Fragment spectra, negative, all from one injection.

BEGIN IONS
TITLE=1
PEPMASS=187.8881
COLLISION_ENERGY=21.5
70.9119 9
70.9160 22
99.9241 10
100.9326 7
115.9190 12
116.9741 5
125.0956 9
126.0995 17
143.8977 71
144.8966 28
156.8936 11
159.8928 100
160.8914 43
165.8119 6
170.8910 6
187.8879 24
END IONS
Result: Likely inorganic or metal-containing ion. Estimated probability 0.80. Observed at 1223 s.

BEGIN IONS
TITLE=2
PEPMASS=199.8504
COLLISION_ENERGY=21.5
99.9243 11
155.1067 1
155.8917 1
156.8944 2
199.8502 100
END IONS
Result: Likely inorganic or metal-containing ion. Estimated probability 0.80. Observed at 1222 s.

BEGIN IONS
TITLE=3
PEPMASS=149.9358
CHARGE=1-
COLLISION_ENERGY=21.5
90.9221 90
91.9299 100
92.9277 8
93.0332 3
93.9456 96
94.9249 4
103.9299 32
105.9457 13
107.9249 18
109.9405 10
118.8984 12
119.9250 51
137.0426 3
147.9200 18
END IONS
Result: Likely inorganic or metal-containing ion. Estimated probability 0.80. Observed at 1222 s.

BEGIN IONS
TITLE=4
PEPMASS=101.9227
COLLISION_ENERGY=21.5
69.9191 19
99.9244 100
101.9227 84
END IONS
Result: Likely inorganic or metal-containing ion. This scan alone may not settle the call. Estimated probability 0.78. The spectrum may be mixed. Observed at 1225 s.

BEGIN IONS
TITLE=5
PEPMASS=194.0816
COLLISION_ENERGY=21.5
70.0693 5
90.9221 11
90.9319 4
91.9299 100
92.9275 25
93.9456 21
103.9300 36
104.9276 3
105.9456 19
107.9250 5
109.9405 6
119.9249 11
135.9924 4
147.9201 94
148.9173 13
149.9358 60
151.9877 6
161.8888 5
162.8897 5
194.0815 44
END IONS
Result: Likely inorganic or metal-containing ion. Estimated probability 0.80. The spectrum may be mixed. Observed at 1222 s.

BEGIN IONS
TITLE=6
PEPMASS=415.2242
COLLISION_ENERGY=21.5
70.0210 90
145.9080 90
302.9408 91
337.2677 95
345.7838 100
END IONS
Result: Tentative composition C23H31N2O5-. Another ion of the same compound would help confirm this. Much of the strong signal is not assigned to this ion. Observed at 1221 s.

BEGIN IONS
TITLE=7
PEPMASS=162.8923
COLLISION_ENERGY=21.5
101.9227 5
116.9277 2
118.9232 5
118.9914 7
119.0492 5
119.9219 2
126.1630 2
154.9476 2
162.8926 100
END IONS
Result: Likely inorganic or metal-containing ion. This scan alone may not settle the call. Estimated probability 0.78. Observed at 1219 s.

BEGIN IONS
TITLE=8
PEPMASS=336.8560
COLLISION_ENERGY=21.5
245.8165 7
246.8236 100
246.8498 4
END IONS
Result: Likely inorganic or metal-containing ion. Estimated probability 0.80. Observed at 1225 s.

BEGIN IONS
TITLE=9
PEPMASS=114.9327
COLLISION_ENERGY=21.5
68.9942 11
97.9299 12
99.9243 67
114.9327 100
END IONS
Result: Likely inorganic or metal-containing ion. This scan alone may not settle the call. Estimated probability 0.78. Observed at 1225 s.

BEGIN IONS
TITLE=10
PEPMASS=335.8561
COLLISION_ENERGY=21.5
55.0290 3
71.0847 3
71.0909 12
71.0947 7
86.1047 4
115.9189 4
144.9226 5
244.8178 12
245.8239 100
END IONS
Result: Likely inorganic or metal-containing ion. Estimated probability 0.80. Observed at 1220 s.

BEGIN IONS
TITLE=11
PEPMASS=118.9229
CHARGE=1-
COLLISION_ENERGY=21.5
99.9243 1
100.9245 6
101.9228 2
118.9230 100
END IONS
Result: Likely inorganic or metal-containing ion. Estimated probability 0.80. Observed at 1222 s.

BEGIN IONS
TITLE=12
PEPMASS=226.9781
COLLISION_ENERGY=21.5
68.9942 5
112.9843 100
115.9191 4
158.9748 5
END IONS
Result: Likely inorganic or metal-containing ion. This scan alone may not settle the call. Estimated probability 0.78. Observed at 1222 s.

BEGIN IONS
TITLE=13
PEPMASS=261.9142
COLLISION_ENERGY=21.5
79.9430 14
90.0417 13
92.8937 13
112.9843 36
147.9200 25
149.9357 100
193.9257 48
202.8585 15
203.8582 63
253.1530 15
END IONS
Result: Likely inorganic or metal-containing ion. Estimated probability 0.80. Observed at 1221 s.

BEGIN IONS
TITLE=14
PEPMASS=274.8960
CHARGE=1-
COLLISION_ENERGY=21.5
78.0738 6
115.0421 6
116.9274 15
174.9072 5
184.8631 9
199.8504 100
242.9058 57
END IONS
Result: Likely inorganic or metal-containing ion. Estimated probability 0.80. Observed at 1220 s.

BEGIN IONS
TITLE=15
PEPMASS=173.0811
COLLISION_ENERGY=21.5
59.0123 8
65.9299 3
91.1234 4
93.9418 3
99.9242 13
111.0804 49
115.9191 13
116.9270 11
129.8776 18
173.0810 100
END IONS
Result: Likely inorganic or metal-containing ion. This scan alone may not settle the call. Estimated probability 0.78. Observed at 1222 s.

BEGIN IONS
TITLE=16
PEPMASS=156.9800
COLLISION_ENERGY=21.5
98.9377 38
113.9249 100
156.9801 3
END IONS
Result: Likely inorganic or metal-containing ion. Estimated probability 0.80. Observed at 1225 s.

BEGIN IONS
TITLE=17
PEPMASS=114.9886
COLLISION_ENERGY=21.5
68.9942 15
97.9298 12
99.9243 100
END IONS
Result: Likely inorganic or metal-containing ion. This scan alone may not settle the call. Estimated probability 0.78. The spectrum may be mixed. Observed at 1221 s.

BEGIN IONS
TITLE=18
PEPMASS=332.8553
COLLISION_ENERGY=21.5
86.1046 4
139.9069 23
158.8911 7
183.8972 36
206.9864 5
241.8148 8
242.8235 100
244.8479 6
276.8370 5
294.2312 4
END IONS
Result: Likely inorganic or metal-containing ion. Estimated probability 0.80. Observed at 1224 s.

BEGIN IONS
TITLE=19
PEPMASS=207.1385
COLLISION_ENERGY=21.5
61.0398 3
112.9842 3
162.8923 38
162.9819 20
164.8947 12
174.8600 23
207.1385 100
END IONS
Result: Likely inorganic or metal-containing ion. Estimated probability 0.80. The spectrum may be mixed. Observed at 1224 s.

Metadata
Sample origin: Solanum lycopersicum
Mass spectrometer: Thermo Q Exactive Plus Orbitrap
Strain: Moneymaker
Treatment: hypoxia (48 h waterlogging)
Extract: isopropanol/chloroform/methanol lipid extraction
Material: roots
Method: C30 reversed phase, negative mode
Sample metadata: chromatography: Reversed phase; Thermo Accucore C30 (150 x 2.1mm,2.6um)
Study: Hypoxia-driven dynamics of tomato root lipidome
